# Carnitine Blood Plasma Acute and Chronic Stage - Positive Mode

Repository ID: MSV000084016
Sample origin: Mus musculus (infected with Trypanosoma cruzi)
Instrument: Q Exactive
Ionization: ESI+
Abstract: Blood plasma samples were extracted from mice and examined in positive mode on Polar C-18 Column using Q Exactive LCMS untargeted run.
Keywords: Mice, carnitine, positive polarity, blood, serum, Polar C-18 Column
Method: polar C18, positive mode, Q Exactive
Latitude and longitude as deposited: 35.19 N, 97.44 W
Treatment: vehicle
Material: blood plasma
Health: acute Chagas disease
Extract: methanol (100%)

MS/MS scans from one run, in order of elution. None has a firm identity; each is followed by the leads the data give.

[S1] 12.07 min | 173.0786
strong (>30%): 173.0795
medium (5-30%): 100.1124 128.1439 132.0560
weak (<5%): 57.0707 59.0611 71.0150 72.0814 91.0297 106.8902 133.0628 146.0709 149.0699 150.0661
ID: Best ion formula, uncertain: C6H14NaO4+. This ion alone may not settle the call.

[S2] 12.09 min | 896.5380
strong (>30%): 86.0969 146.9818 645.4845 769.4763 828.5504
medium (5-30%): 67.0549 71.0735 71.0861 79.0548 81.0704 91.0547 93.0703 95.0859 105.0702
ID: Low-mass fragments fit 105.0702 C8H9+, 95.0859 C7H11+, 93.0703 C7H9+, 91.0547 C7H7+, 86.0969 C5H12N+, 81.0704 C6H9+, 79.0548 C6H7+, 71.0861 C5H11+, 67.0549 C5H7+. Commonly read as 91.0547 (benzyl or tropylium), though other structures fit. Formula: undetermined. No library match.

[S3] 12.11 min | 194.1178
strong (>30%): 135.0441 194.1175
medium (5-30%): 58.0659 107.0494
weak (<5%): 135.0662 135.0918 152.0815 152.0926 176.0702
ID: [M]+ of C11H16NO2; a weak lead is (4-carboxyphenyl)methyl-trimethylazanium, C[N+](C)(C)Cc1ccc(C(=O)O)cc1 or something close to it.
Chance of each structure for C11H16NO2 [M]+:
0.35 (4-carboxyphenyl)methyl-trimethylazanium, C[N+](C)(C)Cc1ccc(C(=O)O)cc1
0.06 (3-carboxyphenyl)methyl-trimethylazanium, C[N+](C)(C)Cc1cccc(C(=O)O)c1
0.59 something else
Peak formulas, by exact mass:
58.0659 = C3H8N+
107.0494 = C7H7O+ (loss of C4H9NO)
135.0441 = C8H7O2+ (loss of C3H9N)
194.1175 = C11H16NO2+ (precursor)

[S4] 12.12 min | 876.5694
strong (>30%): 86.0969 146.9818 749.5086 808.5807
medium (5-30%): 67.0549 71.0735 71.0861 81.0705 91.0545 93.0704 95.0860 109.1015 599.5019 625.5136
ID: Low-mass fragments fit 109.1015 C8H13+, 95.0860 C7H11+, 93.0704 C7H9+, 91.0545 C7H7+, 86.0969 C5H12N+, 81.0705 C6H9+, 71.0861 C5H11+, 67.0549 C5H7+. Formula: undetermined. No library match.

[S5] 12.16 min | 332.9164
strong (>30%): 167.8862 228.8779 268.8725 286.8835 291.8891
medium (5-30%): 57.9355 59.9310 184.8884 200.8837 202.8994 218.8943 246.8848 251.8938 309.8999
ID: Likely inorganic or metal-containing ion.

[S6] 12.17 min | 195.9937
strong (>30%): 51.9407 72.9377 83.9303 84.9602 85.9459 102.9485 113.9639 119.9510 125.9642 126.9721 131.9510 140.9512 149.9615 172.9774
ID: Likely inorganic or metal-containing ion.

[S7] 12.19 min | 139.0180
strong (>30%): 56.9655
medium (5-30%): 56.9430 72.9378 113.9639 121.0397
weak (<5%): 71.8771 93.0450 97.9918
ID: Probably not a sample metabolite as such: calcium adduct ion, CaC4H7N2O+.

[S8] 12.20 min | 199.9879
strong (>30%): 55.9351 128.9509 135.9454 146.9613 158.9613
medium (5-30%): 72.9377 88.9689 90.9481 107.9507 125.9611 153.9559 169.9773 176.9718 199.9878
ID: Likely inorganic or metal-containing ion.

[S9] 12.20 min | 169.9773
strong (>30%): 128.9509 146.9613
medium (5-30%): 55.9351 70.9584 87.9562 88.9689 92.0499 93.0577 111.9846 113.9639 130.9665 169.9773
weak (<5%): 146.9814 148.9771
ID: Likely inorganic or metal-containing ion.

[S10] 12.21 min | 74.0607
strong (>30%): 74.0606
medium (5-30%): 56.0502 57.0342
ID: Best ion formula, uncertain: C3H8NO+.
Chance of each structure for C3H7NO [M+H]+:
0.15 2-aminoprop-2-en-1-ol, C=C(N)CO
0.11 N-Methylacetamide, CNC(C)=O
0.09 Propanamide, CCC(N)=O
0.08 3-aminoprop-2-en-1-ol, NC=CCO
0.07 Aminoacetone, CC(=O)CN
0.50 something else
Peak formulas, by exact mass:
56.0502 = C3H6N+ (loss of H2O)
57.0342 = C3H5O+ (loss of NH3)
74.0606 = C3H8NO+ (precursor)

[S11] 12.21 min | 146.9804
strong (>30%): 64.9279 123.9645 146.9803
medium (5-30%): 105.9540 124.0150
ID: Likely inorganic or metal-containing ion.

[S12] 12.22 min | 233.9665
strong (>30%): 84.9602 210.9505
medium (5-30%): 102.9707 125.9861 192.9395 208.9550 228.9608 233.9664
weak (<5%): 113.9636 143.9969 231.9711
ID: Likely inorganic or metal-containing ion.

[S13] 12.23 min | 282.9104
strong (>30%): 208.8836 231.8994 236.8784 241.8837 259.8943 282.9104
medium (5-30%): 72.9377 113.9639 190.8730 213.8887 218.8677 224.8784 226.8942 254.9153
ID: Likely inorganic or metal-containing ion.

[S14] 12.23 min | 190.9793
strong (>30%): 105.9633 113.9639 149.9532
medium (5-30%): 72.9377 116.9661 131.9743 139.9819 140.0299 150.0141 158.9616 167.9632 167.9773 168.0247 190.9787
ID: Likely inorganic or metal-containing ion.

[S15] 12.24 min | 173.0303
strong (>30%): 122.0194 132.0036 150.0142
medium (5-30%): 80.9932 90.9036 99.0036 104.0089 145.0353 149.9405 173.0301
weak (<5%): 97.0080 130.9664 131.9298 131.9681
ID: Likely inorganic or metal-containing ion. This scan alone may not settle the call.

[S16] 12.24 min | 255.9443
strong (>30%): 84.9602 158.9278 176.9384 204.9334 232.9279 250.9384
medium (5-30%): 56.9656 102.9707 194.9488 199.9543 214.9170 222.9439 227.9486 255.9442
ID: Likely inorganic or metal-containing ion.

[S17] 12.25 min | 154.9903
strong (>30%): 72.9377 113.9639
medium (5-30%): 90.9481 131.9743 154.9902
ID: Likely inorganic or metal-containing ion.

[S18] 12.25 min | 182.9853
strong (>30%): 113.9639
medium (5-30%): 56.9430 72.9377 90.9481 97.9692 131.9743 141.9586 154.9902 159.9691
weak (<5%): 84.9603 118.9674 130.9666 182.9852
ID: Likely inorganic or metal-containing ion.

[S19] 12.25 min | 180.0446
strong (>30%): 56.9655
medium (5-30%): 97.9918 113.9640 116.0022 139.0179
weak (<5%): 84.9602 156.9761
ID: Probably not a sample metabolite as such: calcium adduct ion, CaC6H10N3O+.

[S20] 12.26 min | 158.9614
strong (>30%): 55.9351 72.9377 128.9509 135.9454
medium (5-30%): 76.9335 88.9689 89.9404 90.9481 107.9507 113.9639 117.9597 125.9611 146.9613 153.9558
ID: Likely inorganic or metal-containing ion.

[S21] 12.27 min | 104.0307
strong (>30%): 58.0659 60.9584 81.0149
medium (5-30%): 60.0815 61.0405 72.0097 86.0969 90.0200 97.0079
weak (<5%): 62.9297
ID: Formula: undetermined. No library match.

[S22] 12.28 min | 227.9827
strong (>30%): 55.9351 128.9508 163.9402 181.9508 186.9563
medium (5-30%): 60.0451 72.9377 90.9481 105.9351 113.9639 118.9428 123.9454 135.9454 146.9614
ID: Likely inorganic or metal-containing ion.

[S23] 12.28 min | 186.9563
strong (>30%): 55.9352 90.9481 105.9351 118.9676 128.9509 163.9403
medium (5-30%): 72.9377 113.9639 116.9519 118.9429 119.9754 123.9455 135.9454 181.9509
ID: Likely inorganic or metal-containing ion.

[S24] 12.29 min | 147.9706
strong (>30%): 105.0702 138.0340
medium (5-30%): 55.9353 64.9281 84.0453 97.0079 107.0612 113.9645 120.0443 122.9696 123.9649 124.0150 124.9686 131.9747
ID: Likely inorganic or metal-containing ion. This scan alone may not settle the call.

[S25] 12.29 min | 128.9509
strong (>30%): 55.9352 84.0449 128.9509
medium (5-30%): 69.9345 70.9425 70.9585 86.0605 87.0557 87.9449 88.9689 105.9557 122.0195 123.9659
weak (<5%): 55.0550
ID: Likely inorganic or metal-containing ion.

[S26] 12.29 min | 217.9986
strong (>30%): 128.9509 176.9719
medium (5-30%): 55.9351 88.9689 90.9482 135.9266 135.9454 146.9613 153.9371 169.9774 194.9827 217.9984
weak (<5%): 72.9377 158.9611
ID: Likely inorganic or metal-containing ion.

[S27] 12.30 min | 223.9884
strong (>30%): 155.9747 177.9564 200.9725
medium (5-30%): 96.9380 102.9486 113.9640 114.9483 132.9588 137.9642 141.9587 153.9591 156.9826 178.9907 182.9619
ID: Likely inorganic or metal-containing ion.

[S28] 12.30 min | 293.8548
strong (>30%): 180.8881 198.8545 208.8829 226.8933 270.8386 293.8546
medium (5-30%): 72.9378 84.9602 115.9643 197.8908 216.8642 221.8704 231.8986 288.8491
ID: Likely inorganic or metal-containing ion.

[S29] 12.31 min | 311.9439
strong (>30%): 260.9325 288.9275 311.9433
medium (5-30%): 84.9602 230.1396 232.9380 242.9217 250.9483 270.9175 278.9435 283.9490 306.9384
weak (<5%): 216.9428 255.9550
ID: Likely inorganic or metal-containing ion.
